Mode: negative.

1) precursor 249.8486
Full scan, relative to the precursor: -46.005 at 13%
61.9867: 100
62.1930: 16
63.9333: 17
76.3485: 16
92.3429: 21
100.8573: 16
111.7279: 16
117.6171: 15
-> Likely inorganic or metal-containing ion. This scan alone may not settle the call. (p = 0.78). Elutes at 23 s. CE 60.

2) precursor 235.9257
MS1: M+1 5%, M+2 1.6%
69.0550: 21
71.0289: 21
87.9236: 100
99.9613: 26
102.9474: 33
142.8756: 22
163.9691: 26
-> Likely inorganic or metal-containing ion. (p = 0.65). Elutes at 21 s. CE 60.

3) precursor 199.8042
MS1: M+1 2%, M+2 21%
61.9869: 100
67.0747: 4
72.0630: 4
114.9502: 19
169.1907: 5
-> Likely inorganic or metal-containing ion. This scan alone may not settle the call. (p = 0.78). Elutes at 19 s. CE 60.

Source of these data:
Sample origin: Rattus norvegicus
Instrument: Thermo Q Exactive Orbitrap
Time: 2 weeks
Health: CCl4-induced liver fibrosis
Dose: 0.07875 g/kg body weight
Material: feces
Treatment: Rhododendron molle extract
Sample: sample source: RM
Study: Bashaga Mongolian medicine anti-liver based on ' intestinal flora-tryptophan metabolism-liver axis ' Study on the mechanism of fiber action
